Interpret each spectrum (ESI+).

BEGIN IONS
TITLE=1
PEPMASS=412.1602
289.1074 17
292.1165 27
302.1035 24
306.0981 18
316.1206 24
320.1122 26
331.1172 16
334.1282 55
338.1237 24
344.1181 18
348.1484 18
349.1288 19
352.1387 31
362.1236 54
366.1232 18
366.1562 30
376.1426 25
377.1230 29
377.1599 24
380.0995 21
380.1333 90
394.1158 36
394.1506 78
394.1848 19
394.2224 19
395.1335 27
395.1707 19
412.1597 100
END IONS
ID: Composition C19H26NO9+; not identified further. (p = 0.90). It comes off at 733 s.
Peak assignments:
- 412.1597: precursor
- 395.1335: C19H23O9+ (loss of NH3)
- 394.1506: C19H24NO8+ (loss of H2O)
- 377.1230: C19H21O8+ (loss of H2O + NH3)
- 366.1562: C18H24NO7+ (loss of CH2O2)
- 362.1236: C18H20NO7+ (loss of CH6O2)
- 352.1387: C17H22NO7+ (loss of C2H4O2)
- 349.1288: C18H21O7+ (loss of CH5NO2)
- 338.1237: C16H20NO7+ (loss of C3H6O2)
- 334.1282: C17H20NO6+ (loss of C2H6O3)
- 331.1172: C18H19O6+ (loss of CH7NO3)
- 306.0981: C15H16NO6+
- 302.1035: C16H16NO5+
- 289.1074: C16H17O5+

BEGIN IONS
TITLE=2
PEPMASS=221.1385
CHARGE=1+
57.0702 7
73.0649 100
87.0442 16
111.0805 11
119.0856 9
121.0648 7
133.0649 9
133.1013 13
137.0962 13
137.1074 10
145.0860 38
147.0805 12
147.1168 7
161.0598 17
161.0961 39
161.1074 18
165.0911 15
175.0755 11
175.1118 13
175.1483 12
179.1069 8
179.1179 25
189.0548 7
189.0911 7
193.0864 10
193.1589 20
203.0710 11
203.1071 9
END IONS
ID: C10H21O5+; most likely C10H20O5 as [M+H]+. No structure assigned. It comes off at 733 s.

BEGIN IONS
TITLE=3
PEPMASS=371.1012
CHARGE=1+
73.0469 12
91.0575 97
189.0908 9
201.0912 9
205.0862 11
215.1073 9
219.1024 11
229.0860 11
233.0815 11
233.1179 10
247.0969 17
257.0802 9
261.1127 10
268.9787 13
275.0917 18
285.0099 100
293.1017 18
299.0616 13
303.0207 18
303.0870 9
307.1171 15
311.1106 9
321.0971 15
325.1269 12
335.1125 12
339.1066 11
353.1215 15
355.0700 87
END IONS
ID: Best ion formula, uncertain: C15H19F3N2NaO2S+. (p = 0.55). It comes off at 735 s.
Peak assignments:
- 355.0700: C14H15F3N2NaO2S+ (loss of CH4)
- 325.1269: C15H19F3NNaO2+•
- 321.0971: C15H18F2NNaOS+•
- 293.1017: C14H18F2NNaS+•
- 275.0917: C13H17F2O2S+ (loss of C2H2FN2Na)
- 261.1127: C13H19F2OS+
- 257.0802: C13H15F2OS+
- 233.1179: C12H19F2S+
- 229.0860: C12H15F2S+
- 219.1024: C11H17F2S+
- 205.0862: C10H15F2S+
- 189.0908: C12H13O2+
- 91.0575: C4H11S+

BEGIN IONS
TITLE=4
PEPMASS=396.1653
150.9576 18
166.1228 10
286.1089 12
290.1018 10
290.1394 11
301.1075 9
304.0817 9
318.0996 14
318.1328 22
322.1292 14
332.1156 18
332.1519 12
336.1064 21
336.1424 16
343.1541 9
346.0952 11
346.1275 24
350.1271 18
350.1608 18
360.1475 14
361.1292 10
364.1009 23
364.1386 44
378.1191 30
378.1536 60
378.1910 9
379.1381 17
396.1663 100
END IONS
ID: Best ion formula, uncertain: C19H26NO8+. It comes off at 736 s.

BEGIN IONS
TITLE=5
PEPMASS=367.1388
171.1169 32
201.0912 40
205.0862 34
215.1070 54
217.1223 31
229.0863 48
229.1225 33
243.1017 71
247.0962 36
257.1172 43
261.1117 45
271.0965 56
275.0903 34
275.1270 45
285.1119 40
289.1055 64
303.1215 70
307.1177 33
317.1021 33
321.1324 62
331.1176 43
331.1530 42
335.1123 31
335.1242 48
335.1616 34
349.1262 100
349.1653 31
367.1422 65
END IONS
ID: Neutral losses: 2 H2O to 331.1176, CH2O2 to 321.1324, C2H4O2 to 307.1177, C6H10O5 to 205.0862. Low-mass fragments fit 171.1169 C13H15+. It comes off at 737 s.

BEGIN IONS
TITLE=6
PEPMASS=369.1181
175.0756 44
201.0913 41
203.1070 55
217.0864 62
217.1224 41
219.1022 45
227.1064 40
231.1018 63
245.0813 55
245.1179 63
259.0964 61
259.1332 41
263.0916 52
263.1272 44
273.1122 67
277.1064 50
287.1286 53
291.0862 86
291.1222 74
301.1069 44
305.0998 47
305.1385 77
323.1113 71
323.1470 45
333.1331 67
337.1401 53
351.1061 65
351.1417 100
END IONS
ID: C17H21O9+; most likely C17H20O9 as [M+H]+. No structure assigned. (p = 0.82). It comes off at 737 s.
Peak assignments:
- 291.1222: C16H19O5+ (loss of CH2O4)
- 291.0862: C15H15O6+ (loss of C2H6O3)
- 273.1122: C16H17O4+ (loss of CH4O5)
- 263.1272: C15H19O4+
- 263.0916: C14H15O5+
- 259.0964: C15H15O4+
- 245.1179: C15H17O3+
- 245.0813: C14H13O4+
- 231.1018: C14H15O3+
- 227.1064: C15H15O2+
- 219.1022: C13H15O3+
- 217.1224: C14H17O2+
- 217.0864: C13H13O3+
- 203.1070: C13H15O2+
- 201.0913: C13H13O2+
- 175.0756: C11H11O2+

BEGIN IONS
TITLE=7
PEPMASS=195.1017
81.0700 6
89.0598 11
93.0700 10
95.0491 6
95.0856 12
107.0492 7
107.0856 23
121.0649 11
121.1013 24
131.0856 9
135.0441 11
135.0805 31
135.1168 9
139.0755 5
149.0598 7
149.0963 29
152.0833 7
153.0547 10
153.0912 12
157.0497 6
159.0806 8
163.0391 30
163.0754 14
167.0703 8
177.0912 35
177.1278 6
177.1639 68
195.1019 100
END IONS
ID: Composition C11H15O3+; not identified further. (p = 1.00). It comes off at 738 s.
Peak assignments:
- 195.1019: precursor
- 177.0912: C11H13O2+ (loss of H2O)
- 167.0703: C9H11O3+ (loss of C2H4)
- 163.0754: C10H11O2+ (loss of CH4O)
- 159.0806: C11H11O+ (loss of 2 H2O)
- 153.0912: C9H13O2+ (loss of C2H2O)
- 153.0547: C8H9O3+ (loss of C3H6)
- 152.0833: C9H12O2+•
- 149.0963: C10H13O+ (loss of CH2O2)
- 149.0598: C9H9O2+ (loss of C2H6O)
- 139.0755: C8H11O2+ (loss of C3H4O)
- 135.0805: C9H11O+ (loss of C2H4O2)
- 135.0441: C8H7O2+ (loss of C3H8O)
- 131.0856: C10H11+ (loss of CH2O2 + H2O)
- 121.1013: C9H13+ (loss of C2H2O3)
- 121.0649: C8H9O+ (loss of C3H6O2)
- 107.0856: C8H11+ (loss of C3H4O3)
- 107.0492: C7H7O+ (loss of C4H8O2)
- 95.0856: C7H11+
- 95.0491: C6H7O+
- 93.0700: C7H9+
- 81.0700: C6H9+

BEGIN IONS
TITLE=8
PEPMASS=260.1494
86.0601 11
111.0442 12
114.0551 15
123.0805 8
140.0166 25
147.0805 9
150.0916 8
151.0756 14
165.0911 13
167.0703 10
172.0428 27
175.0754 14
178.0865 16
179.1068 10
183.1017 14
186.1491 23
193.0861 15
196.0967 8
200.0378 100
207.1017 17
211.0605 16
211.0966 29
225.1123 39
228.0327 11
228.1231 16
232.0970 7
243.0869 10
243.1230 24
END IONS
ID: Best ion formula, uncertain: C12H22NO5+. (p = 0.86). It comes off at 738 s.
Peak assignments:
- 243.1230: C12H19O5+ (loss of NH3)
- 228.1231: C11H18NO4+ (loss of CH4O)
- 225.1123: C12H17O4+ (loss of H2O + NH3)
- 211.0966: C11H15O4+ (loss of CH7NO)
- 207.1017: C12H15O3+ (loss of 2 H2O + NH3)
- 196.0967: C10H14NO3+ (loss of C2H8O2)
- 193.0861: C11H13O3+ (loss of CH9NO2)
- 186.1491: C10H20NO2+ (loss of C2H2O3)
- 183.1017: C10H15O3+ (loss of C2H7NO2)
- 179.1068: C11H15O2+ (loss of CH7NO3)
- 178.0865: C10H12NO2+ (loss of C2H10O3)
- 175.0754: C11H11O2+ (loss of CH11NO3)
- 167.0703: C9H11O3+ (loss of C3H11NO2)
- 165.0911: C10H13O2+ (loss of C2H9NO3)
- 151.0756: C9H11O2+
- 150.0916: C9H12NO+
- 147.0805: C10H11O+
- 123.0805: C8H11O+
- 111.0442: C6H7O2+

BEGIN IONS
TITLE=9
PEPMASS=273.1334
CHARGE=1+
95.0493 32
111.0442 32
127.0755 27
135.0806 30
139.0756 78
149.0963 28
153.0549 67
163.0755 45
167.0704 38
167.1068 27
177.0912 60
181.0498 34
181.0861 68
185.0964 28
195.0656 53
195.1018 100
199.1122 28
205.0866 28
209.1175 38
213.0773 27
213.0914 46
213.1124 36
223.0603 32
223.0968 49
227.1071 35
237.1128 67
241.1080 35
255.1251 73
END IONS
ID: C13H21O6+; most likely C13H20O6 as [M+H]+. No structure assigned. (p = 0.89). It comes off at 739 s.
Peak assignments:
- 241.1080: C12H17O5+ (loss of CH4O)
- 237.1128: C13H17O4+ (loss of 2 H2O)
- 223.0968: C12H15O4+ (loss of CH6O2)
- 213.1124: C11H17O4+ (loss of C2H4O2)
- 209.1175: C12H17O3+ (loss of CH2O2 + H2O)
- 205.0866: C12H13O3+ (loss of CH8O3)
- 195.1018: C11H15O3+ (loss of C2H6O3)
- 195.0656: C10H11O4+ (loss of C3H10O2)
- 181.0861: C10H13O3+ (loss of C3H8O3)
- 177.0912: C11H13O2+ (loss of C2H8O4)
- 167.1068: C10H15O2+
- 167.0704: C9H11O3+
- 163.0755: C10H11O2+
- 153.0549: C8H9O3+
- 149.0963: C10H13O+
- 139.0756: C8H11O2+
- 135.0806: C9H11O+
- 127.0755: C7H11O2+
- 111.0442: C6H7O2+
- 95.0493: C6H7O+

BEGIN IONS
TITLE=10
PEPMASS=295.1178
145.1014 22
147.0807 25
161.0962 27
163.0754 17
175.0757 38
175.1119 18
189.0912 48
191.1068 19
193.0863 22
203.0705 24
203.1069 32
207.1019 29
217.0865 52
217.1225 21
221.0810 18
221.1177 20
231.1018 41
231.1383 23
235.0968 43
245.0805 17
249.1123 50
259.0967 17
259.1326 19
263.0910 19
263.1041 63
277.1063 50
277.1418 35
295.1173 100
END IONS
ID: C15H19O6+; most likely C15H18O6 as [M+H]+. No structure assigned. (p = 0.90). It comes off at 740 s.
Peak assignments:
- 295.1173: precursor
- 263.0910: C14H15O5+ (loss of CH4O)
- 259.0967: C15H15O4+ (loss of 2 H2O)
- 249.1123: C14H17O4+ (loss of CH2O2)
- 245.0805: C14H13O4+ (loss of CH6O2)
- 235.0968: C13H15O4+ (loss of C2H4O2)
- 231.1018: C14H15O3+ (loss of CH2O2 + H2O)
- 221.1177: C13H17O3+ (loss of C2H2O3)
- 221.0810: C12H13O4+ (loss of C3H6O2)
- 217.1225: C14H17O2+ (loss of CH2O4)
- 217.0865: C13H13O3+ (loss of C2H6O3)
- 207.1019: C12H15O3+ (loss of C3H4O3)
- 203.1069: C13H15O2+ (loss of C2H4O4)
- 203.0705: C12H11O3+ (loss of C3H8O3)
- 193.0863: C11H13O3+
- 191.1068: C12H15O2+
- 189.0912: C12H13O2+
- 175.1119: C12H15O+
- 175.0757: C11H11O2+
- 163.0754: C10H11O2+
- 161.0962: C11H13O+
- 147.0807: C10H11O+
- 145.1014: C11H13+

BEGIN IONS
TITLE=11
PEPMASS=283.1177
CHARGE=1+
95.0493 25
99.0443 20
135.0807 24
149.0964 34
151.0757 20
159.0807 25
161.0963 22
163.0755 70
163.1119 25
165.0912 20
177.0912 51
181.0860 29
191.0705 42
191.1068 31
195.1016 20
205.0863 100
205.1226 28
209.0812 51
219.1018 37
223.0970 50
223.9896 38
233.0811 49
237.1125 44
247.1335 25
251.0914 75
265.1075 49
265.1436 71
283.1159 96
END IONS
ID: Neutral losses: H2O to 265.1075, CH4O to 251.0914, CH2O2 to 237.1125, C2H4O2 to 223.0970. Low-mass fragments fit 165.0912 C10H13O2+, 163.1119 C11H15O+, 151.0757 C9H11O2+, 149.0964 C10H13O+, 135.0807 C9H11O+, 99.0443 C5H7O2+, 95.0493 C6H7O+. It comes off at 742 s.

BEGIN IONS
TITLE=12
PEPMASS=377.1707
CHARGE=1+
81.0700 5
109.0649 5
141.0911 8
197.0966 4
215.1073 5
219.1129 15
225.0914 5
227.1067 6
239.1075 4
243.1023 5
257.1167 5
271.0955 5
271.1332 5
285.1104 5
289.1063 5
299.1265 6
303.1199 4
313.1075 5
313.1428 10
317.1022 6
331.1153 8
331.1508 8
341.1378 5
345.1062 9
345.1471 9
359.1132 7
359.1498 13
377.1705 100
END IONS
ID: Low-mass fragments fit 141.0911 C8H13O2+, 109.0649 C7H9O+, 81.0700 C6H9+. It comes off at 743 s.

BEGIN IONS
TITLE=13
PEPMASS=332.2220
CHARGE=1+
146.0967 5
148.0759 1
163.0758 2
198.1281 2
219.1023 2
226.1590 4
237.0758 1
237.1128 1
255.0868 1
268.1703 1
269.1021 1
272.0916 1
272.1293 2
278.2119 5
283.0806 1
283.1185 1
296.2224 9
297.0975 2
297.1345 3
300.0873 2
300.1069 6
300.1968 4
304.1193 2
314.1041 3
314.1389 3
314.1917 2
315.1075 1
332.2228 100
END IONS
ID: Best ion formula, uncertain: C20H30NO3+. It comes off at 743 s.

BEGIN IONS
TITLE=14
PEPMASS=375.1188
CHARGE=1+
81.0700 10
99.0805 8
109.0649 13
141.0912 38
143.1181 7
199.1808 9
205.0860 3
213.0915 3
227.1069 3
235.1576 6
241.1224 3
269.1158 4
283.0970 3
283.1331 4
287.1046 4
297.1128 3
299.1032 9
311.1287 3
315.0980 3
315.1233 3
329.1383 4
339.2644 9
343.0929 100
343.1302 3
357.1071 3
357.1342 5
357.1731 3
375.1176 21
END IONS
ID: Formula candidates: C18H19N2O7+ (62% of fragment height). Top candidate: [M+H]+ of C18H18N2O7. Assuming C18H19N2O7+: assigned ions: 343.0929 C17H15N2O6+, 299.1032 C16H15N2O4+, 141.0912 C8H13O2+, 109.0649 C7H9O+, 99.0805 C6H11O+, 81.0700 C6H9+. Neutral losses: CH4O to 343.0929. It comes off at 744 s.

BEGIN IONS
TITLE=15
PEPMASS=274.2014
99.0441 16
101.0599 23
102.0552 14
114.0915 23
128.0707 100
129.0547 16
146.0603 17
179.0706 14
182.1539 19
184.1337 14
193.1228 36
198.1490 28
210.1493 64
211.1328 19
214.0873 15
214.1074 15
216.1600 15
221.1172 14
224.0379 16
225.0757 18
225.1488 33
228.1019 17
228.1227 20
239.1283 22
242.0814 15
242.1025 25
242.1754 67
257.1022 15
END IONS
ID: Best ion formula, uncertain: C14H28NO4+. (p = 0.64). It comes off at 745 s.
Peak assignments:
- 242.1754: C13H24NO3+ (loss of CH4O)
- 225.1488: C13H21O3+ (loss of CH7NO)
- 216.1600: C11H22NO3+ (loss of C3H6O)
- 211.1328: C12H19O3+ (loss of C2H9NO)
- 210.1493: C12H20NO2+ (loss of C2H8O2)
- 198.1490: C11H20NO2+ (loss of C3H8O2)
- 193.1228: C12H17O2+ (loss of C2H11NO2)
- 184.1337: C10H18NO2+ (loss of C4H10O2)
- 182.1539: C11H20NO+ (loss of C3H8O3)
- 129.0547: C6H9O3+
- 128.0707: C6H10NO2+
- 114.0915: C6H12NO+
- 102.0552: C4H8NO2+
- 101.0599: C5H9O2+
- 99.0441: C5H7O2+

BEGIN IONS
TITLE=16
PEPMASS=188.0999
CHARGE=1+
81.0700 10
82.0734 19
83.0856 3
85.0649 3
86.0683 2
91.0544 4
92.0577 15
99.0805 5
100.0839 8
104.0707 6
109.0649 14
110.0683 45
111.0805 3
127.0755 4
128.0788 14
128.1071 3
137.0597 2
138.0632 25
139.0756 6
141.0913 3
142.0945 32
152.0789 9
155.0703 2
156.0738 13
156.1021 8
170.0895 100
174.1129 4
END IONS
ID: Composition C9H15O4+; not identified further. The selected precursor is its M+1 isotope peak. It comes off at 745 s.

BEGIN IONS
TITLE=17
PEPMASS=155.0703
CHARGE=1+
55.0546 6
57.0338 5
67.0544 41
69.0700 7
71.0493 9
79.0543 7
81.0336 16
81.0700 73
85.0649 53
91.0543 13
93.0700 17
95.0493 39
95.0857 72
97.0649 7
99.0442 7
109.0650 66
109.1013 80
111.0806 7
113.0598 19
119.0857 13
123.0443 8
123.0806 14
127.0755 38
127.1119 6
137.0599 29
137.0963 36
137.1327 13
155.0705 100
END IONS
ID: C8H11O3+; most likely C8H10O3 as [M+H]+. No structure assigned. (p = 0.76). It comes off at 747 s.
Peak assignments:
- 155.0705: precursor
- 137.0599: C8H9O2+ (loss of H2O)
- 127.0755: C7H11O2+ (loss of CO)
- 123.0443: C7H7O2+ (loss of CH4O)
- 113.0598: C6H9O2+ (loss of C2H2O)
- 111.0806: C7H11O+ (loss of CO2)
- 109.0650: C7H9O+ (loss of CH2O2)
- 99.0442: C5H7O2+ (loss of C3H4O)
- 97.0649: C6H9O+ (loss of C2H2O2)
- 95.0493: C6H7O+ (loss of C2H4O2)
- 93.0700: C7H9+ (loss of CH2O3)
- 91.0543: C7H7+ (loss of CH2O2 + H2O)
- 85.0649: C5H9O+ (loss of C3H2O2)
- 81.0700: C6H9+ (loss of C2H2O3)
- 81.0336: C5H5O+ (loss of C3H6O2)
- 79.0543: C6H7+ (loss of C2H4O3)
- 71.0493: C4H7O+ (loss of C4H4O2)
- 69.0700: C5H9+ (loss of C3H2O3)
- 67.0544: C5H7+ (loss of C3H4O3)
- 57.0338: C3H5O+ (loss of C5H6O2)
- 55.0546: C4H7+

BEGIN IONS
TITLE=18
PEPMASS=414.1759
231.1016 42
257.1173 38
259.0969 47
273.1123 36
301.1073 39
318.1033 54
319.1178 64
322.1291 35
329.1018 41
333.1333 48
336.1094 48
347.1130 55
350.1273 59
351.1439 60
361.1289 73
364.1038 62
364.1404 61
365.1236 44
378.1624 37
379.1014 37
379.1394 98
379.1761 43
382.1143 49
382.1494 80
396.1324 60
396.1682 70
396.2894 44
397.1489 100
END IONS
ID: Best ion formula, uncertain: C19H28NO9+. (p = 0.81). It comes off at 747 s.
Peak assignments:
- 397.1489: C19H25O9+ (loss of NH3)
- 382.1494: C18H24NO8+ (loss of CH4O)
- 379.1394: C19H23O8+ (loss of H2O + NH3)
- 365.1236: C18H21O8+ (loss of CH7NO)
- 364.1404: C18H22NO7+ (loss of CH6O2)
- 361.1289: C19H21O7+ (loss of 2 H2O + NH3)
- 351.1439: C18H23O7+ (loss of CH5NO2)
- 347.1130: C18H19O7+ (loss of CH9NO2)
- 333.1333: C18H21O6+ (loss of CH7NO3)
- 329.1018: C18H17O6+ (loss of CH11NO3)
- 322.1291: C16H20NO6+ (loss of C3H8O3)
- 319.1178: C17H19O6+ (loss of C2H9NO3)
- 301.1073: C17H17O5+
- 273.1123: C16H17O4+
- 257.1173: C16H17O3+
- 231.1016: C14H15O3+

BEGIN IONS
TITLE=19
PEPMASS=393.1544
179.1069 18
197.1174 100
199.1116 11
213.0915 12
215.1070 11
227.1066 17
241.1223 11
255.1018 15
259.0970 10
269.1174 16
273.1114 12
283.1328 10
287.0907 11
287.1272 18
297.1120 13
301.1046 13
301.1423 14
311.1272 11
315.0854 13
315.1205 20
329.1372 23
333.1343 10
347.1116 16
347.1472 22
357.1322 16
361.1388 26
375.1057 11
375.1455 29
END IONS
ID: C20H25O8+; most likely C20H24O8 as [M+H]+. No structure assigned. (p = 0.83). It comes off at 748 s.
Peak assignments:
- 333.1343: C18H21O6+ (loss of C2H4O2)
- 311.1272: C19H19O4+ (loss of CH6O4)
- 297.1120: C18H17O4+ (loss of C2H8O4)
- 287.1272: C17H19O4+
- 283.1328: C18H19O3+
- 269.1174: C17H17O3+
- 259.0970: C15H15O4+
- 255.1018: C16H15O3+
- 241.1223: C16H17O2+
- 227.1066: C15H15O2+
- 215.1070: C14H15O2+
- 213.0915: C14H13O2+
- 199.1116: C14H15O+
- 197.1174: C11H17O3+
- 179.1069: C11H15O2+

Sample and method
Source given for the study: environmental samples
This injection: extract: PPL solid-phase extraction; material: algae extract 45% in marine DOM; method: laboratory 24
Study: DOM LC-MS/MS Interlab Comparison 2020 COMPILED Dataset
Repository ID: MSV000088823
